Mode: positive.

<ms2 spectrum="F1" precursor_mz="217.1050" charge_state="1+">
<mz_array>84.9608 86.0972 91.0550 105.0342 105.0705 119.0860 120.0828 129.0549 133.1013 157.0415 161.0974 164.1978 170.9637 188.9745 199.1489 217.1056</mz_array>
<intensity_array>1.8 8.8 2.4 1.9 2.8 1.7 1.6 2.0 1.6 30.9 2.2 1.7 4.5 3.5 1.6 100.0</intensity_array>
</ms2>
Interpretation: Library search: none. Formula: undetermined. Low-mass fragments fit 133.1013 C10H13+, 119.0860 C9H11+, 105.0705 C8H9+, 91.0550 C7H7+, 86.0972 C5H12N+. Commonly read as 86.0972 (leucine or isoleucine immonium), though other structures fit. Retention time: 455 s.

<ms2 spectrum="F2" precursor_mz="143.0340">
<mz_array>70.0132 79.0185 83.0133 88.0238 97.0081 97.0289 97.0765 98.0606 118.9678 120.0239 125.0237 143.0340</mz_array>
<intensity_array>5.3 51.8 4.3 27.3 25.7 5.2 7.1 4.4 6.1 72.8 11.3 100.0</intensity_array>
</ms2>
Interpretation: Ion C6H7O4+, likely [M+H]+ of C6H6O4; structure open. Retention time: 455 s.

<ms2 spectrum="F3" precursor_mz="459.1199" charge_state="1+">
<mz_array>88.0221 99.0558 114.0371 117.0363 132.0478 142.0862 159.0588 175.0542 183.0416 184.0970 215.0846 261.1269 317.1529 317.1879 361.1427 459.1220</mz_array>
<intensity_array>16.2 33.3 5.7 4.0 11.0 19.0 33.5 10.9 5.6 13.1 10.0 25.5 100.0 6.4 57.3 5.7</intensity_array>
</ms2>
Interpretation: Ion C15H28N2O10PS+, likely [M+H]+ of C15H27N2O10PS; structure open. Class: Carboxylic acids and derivatives. Confidence 0.98. Retention time: 456 s.
Structure candidates for C15H27N2O10PS [M+H]+, most likely first: CC(C(=O)O)C(=O)SCCNC(=O)CCNC(=O)C(O)C(C)(C)COP(=O)(O)O (13%) | other (87%)
Fragment ions: 459.1220: C15H28N2O10PS+ (precursor) | 361.1427: C15H25N2O6S+ | 317.1529: C14H25N2O4S+ | 261.1269: C11H21N2O3S+ | 184.0970: C9H14NO3+ | 183.0416: C5H12O5P+ | 159.0588: C6H11N2OS+ | 142.0862: C7H12NO2+ | 132.0478: C5H10NOS+ | 117.0363: C5H9OS+ | 114.0371: C5H8NS+ | 99.0558: C4H7N2O+ | 88.0221: C3H6NS+

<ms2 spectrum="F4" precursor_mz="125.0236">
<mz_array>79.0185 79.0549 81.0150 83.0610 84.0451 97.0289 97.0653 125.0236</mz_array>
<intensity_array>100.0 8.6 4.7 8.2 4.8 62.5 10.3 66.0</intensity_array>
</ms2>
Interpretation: Best ion formula, uncertain: C6H5O3+. Confidence 0.79. Retention time: 456 s.
Structure candidates, most likely first: O=C1C=CC(O)=CC1=O as [M+H]+ (in silico) (8%) | 2,5-Furandicarboxaldehyde, O=Cc1ccc(C=O)o1 as [M+H]+ (6%) | cis,cis-muconic acid, O=C(O)C=CC=CC(=O)O as [M+H-H2O]+ (5%) | 2-(5-oxofuran-2-ylidene)acetaldehyde, O=CC=C1C=CC(=O)O1 as [M+H]+ (3%) | other (78%)
Fragment ions: 125.0236: C6H5O3+ (precursor) | 97.0289: C5H5O2+ | 79.0185: C5H3O+

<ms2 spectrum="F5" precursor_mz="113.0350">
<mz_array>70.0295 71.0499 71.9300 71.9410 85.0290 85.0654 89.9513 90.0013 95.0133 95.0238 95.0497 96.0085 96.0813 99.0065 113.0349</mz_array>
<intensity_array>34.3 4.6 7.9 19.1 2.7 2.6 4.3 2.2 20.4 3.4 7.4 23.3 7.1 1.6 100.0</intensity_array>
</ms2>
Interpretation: [M+H]+ of C4H4N2O2, probably Uracil, O=c1cc[nH]c(=O)[nH]1. Retention time: 458 s.

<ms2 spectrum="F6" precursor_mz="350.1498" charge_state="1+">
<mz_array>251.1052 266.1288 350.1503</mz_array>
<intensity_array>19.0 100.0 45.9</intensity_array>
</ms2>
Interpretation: Ion C20H20N3O3+, likely [M+H]+ of C20H19N3O3; structure open. Class: Quinolines and derivatives. Confidence 0.73. Retention time: 462 s.
Fragment ions: 350.1503: C20H20N3O3+ (precursor) | 266.1288: C16H16N3O+ | 251.1052: C15H13N3O+•

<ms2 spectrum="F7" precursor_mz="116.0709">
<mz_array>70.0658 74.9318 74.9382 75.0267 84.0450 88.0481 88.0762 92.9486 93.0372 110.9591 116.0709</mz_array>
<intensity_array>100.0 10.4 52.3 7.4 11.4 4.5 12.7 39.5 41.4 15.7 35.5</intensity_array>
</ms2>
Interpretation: [M+H]+ of C5H9NO2, probably Proline, O=C(O)C1CCCN1. Retention time: 463 s.

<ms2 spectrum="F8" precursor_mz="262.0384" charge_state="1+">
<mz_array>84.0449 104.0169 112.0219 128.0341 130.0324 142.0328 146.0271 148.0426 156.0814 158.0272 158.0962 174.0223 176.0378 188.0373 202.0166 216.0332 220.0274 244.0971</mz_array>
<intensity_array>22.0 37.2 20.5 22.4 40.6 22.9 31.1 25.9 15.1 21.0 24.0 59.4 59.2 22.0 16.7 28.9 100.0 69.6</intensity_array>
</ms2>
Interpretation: Best ion formula, uncertain: C9H12NO6S+. Confidence 0.79. Retention time: 469 s.
Fragment ions: 220.0274: C7H10NO5S+ | 216.0332: C8H10NO4S+ | 202.0166: C7H8NO4S+ | 188.0373: C7H10NO3S+ | 176.0378: C6H10NO3S+ | 174.0223: C6H8NO3S+ | 158.0272: C6H8NO2S+ | 148.0426: C5H10NO2S+ | 146.0271: C5H8NO2S+ | 142.0328: C6H8NOS+ | 130.0324: C5H8NOS+ | 128.0341: C5H6NO3+ | 112.0219: C5H6NS+ | 104.0169: C3H6NOS+ | 84.0449: C4H6NO+

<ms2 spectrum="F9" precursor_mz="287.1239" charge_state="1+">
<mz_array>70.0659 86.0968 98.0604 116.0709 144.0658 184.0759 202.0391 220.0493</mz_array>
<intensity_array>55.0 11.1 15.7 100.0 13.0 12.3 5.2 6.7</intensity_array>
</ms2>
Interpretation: Best ion formula, uncertain: C12H19N2O6+. Confidence 0.71. Retention time: 474 s.
Fragment ions: 144.0658: C6H10NO3+ | 116.0709: C5H10NO2+ | 98.0604: C5H8NO+ | 86.0968: C5H12N+ | 70.0659: C4H8N+

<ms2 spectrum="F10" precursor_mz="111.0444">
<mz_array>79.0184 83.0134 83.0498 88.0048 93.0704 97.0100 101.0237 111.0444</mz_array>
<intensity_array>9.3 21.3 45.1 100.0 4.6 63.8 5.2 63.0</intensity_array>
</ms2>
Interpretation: Best ion formula, uncertain: C6H7O2+. Much of the strong signal is not assigned to this ion. Retention time: 478 s.

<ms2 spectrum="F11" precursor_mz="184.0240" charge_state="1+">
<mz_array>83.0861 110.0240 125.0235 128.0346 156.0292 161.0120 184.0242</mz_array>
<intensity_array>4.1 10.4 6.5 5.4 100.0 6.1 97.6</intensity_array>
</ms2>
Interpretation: Ion C7H6NO5+, likely [M+H]+ of C7H5NO5; structure open. Confidence 0.73. Retention time: 482 s.
Structure candidates for C7H5NO5 [M+H]+, most likely first: Chelidamic acid, O=C(O)c1cc(=O)cc(C(=O)O)[nH]1 (12%) | 6-formyloxy-4-oxo-1H-pyridine-2-carboxylic acid, O=COc1cc(=O)cc(C(=O)O)[nH]1 (4%) | Enaminomycin A, NC1=C(C(=O)O)C(=O)C2OC2C1=O (4%) | other (80%)
Fragment ions: 184.0242: C7H6NO5+ (precursor) | 156.0292: C6H6NO4+ | 128.0346: C5H6NO3+ | 125.0235: C6H5O3+ | 110.0240: C5H4NO2+

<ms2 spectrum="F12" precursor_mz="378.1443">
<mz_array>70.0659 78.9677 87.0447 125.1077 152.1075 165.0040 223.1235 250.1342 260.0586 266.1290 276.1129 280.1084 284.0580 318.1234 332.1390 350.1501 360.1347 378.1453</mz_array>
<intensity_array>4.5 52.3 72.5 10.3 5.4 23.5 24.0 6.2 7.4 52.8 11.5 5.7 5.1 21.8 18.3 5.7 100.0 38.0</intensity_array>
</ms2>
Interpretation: Best ion formula, uncertain: C21H20N3O4+. Confidence 0.81. Retention time: 483 s.
Fragment ions: 378.1453: C21H20N3O4+ (precursor) | 360.1347: C21H18N3O3+ | 350.1501: C20H20N3O3+ | 280.1084: C16H14N3O2+ | 266.1290: C16H16N3O+ | 250.1342: C16H16N3+ | 223.1235: C15H15N2+ | 152.1075: C9H14NO+ | 125.1077: C7H13N2+ | 87.0447: C4H7O2+ | 70.0659: C4H8N+

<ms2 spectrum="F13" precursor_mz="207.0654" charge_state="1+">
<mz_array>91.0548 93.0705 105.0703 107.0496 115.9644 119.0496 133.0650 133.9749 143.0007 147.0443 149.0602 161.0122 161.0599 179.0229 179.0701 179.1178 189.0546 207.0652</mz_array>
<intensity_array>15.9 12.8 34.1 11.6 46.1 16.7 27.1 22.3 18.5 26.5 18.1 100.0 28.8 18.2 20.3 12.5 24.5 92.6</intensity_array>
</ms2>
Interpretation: Ion formula C11H11O4+; adduct and structure open. Confidence 0.94. Retention time: 485 s.
Fragment ions: 207.0652: C11H11O4+ (precursor) | 189.0546: C11H9O3+ | 179.0701: C10H11O3+ | 161.0599: C10H9O2+ | 149.0602: C9H9O2+ | 147.0443: C9H7O2+ | 133.0650: C9H9O+ | 119.0496: C8H7O+ | 107.0496: C7H7O+ | 105.0703: C8H9+ | 93.0705: C7H9+ | 91.0548: C7H7+

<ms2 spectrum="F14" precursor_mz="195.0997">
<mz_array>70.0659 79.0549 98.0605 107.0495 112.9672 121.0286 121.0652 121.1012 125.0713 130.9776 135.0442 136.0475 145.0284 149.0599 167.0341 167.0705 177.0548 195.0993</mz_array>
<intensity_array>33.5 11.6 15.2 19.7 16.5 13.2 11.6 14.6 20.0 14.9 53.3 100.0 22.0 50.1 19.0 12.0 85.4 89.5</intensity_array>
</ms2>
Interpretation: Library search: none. Formula: undetermined. Low-mass fragments fit 125.0713 C6H9N2O+, 121.1012 C9H13+, 121.0652 C8H9O+. Retention time: 493 s.

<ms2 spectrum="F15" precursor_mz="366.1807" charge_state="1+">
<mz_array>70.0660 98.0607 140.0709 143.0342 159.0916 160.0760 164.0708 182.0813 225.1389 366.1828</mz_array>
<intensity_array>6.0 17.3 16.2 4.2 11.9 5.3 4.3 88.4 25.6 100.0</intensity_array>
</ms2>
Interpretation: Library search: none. Formula candidates: C21H24N3O3+, score 0.47. Low-mass fragments fit 159.0916 C10H11N2+, 140.0709 C7H10NO2+, 98.0607 C5H8NO+. Retention time: 495 s.

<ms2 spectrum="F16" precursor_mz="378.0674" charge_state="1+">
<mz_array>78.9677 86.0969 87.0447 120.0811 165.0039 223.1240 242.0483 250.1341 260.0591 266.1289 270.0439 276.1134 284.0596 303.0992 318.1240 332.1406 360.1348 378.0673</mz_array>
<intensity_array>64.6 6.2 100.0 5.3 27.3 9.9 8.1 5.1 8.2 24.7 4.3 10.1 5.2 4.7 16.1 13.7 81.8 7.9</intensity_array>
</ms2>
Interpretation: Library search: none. Formula: undetermined. Low-mass fragments fit 120.0811 C8H10N+, 87.0447 C4H7O2+, 86.0969 C5H12N+. Retention time: 496 s.

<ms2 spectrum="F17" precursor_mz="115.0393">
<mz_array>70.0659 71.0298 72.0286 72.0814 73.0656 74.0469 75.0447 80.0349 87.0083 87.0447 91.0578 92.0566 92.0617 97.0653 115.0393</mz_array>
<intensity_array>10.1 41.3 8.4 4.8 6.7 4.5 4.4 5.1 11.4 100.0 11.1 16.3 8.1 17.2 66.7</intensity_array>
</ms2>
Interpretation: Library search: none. Formula: undetermined. Neutral losses: CO to 87.0447, C2H4 to 87.0083. Low-mass fragments fit 87.0447 C4H7O2+, 87.0083 C3H3O3+. Retention time: 499 s.

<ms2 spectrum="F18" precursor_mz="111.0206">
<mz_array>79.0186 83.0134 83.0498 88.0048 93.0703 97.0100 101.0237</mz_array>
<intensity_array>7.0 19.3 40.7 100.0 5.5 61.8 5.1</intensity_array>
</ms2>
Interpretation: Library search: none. Formula: undetermined. Low-mass fragments fit 83.0134 C4H3O2+. Retention time: 500 s.

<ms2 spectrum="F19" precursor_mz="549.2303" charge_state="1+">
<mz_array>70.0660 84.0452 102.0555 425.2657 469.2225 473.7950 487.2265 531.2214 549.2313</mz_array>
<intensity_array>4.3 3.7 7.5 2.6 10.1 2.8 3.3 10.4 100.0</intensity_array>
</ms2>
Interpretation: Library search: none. Formula: undetermined. Neutral losses: H2O to 531.2214. Low-mass fragments fit 102.0555 C4H8NO2+. Retention time: 501 s.

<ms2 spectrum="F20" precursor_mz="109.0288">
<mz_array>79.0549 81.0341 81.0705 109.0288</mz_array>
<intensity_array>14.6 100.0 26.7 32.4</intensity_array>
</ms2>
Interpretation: Best ion formula, uncertain: C6H5O2+. This ion alone may not settle the call. Confidence 0.80. Retention time: 502 s.
Fragment ions: 109.0288: C6H5O2+ (precursor) | 81.0341: C5H5O+

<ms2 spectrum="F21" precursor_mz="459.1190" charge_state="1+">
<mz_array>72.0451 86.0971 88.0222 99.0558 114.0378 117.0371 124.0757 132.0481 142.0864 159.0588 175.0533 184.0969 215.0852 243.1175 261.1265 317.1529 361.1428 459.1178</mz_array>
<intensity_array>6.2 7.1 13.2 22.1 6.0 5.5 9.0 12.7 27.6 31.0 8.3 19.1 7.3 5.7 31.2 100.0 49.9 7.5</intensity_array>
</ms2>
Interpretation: Ion C15H28N2O10PS+, likely [M+H]+ of C15H27N2O10PS; structure open. Class: Carboxylic acids and derivatives. Confidence 0.99. Retention time: 504 s.
Structure candidates for C15H27N2O10PS [M+H]+, most likely first: CC(C(=O)O)C(=O)SCCNC(=O)CCNC(=O)C(O)C(C)(C)COP(=O)(O)O (13%) | other (87%)
Fragment ions: 459.1178: C15H28N2O10PS+ (precursor) | 361.1428: C15H25N2O6S+ | 317.1529: C14H25N2O4S+ | 261.1265: C12H22O4P+ | 215.0852: C9H15N2O2S+ | 184.0969: C9H14NO3+ | 159.0588: C6H11N2OS+ | 142.0864: C7H12NO2+ | 132.0481: C5H10NOS+ | 124.0757: C7H10NO+ | 117.0371: C5H9OS+ | 114.0378: C5H8NS+ | 99.0558: C4H7N2O+ | 88.0222: C3H6NS+ | 86.0971: C5H12N+ | 72.0451: C3H6NO+

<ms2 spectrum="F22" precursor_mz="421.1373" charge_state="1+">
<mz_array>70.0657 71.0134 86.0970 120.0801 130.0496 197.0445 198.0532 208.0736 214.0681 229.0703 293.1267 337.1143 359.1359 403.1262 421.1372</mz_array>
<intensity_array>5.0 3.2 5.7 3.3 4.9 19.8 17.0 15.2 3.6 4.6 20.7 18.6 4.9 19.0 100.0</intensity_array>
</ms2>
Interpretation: Best ion formula, uncertain: C21H22N2NaO6+. Confidence 0.77. Retention time: 504 s.
Fragment ions: 421.1372: C21H22N2NaO6+ (precursor) | 403.1262: C21H20N2NaO5+ | 293.1267: C16H18N2NaO2+ | 208.0736: C12H11NNaO+ | 198.0532: C10H9NNaO2+ | 197.0445: C9H9O5+ | 130.0496: C5H8NO3+ | 120.0801: C8H10N+ | 86.0970: C5H12N+ | 71.0134: C3H3O2+ | 70.0657: C4H8N+

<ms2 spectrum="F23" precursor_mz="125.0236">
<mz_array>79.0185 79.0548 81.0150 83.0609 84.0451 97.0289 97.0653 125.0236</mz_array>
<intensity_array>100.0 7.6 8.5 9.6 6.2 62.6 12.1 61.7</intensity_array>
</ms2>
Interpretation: Best ion formula, uncertain: C6H5O3+. Confidence 0.79. Retention time: 505 s.
Structure candidates, most likely first: O=C1C=CC(O)=CC1=O as [M+H]+ (in silico) (8%) | 2,5-Furandicarboxaldehyde, O=Cc1ccc(C=O)o1 as [M+H]+ (6%) | cis,cis-muconic acid, O=C(O)C=CC=CC(=O)O as [M+H-H2O]+ (5%) | 2-(5-oxofuran-2-ylidene)acetaldehyde, O=CC=C1C=CC(=O)O1 as [M+H]+ (3%) | other (78%)
Fragment ions: 125.0236: C6H5O3+ (precursor) | 97.0289: C5H5O2+ | 79.0185: C5H3O+

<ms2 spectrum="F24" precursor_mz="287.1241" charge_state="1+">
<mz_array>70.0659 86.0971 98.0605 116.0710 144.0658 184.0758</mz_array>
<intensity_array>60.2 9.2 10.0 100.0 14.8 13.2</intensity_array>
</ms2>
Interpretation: Best ion formula, uncertain: C12H19N2O6+. Confidence 0.71. Retention time: 507 s.
Fragment ions: 144.0658: C6H10NO3+ | 116.0710: C5H10NO2+ | 98.0605: C5H8NO+ | 86.0971: C5H12N+ | 70.0659: C4H8N+

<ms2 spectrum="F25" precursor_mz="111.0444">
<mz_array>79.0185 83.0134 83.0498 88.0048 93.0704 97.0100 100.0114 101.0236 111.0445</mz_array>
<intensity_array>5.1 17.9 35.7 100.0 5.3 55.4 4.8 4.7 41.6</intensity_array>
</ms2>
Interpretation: Best ion formula, uncertain: C6H7O2+. Much of the strong signal is not assigned to this ion. Retention time: 508 s.

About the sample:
MS platform: Q Exactive
Run type: blank
Data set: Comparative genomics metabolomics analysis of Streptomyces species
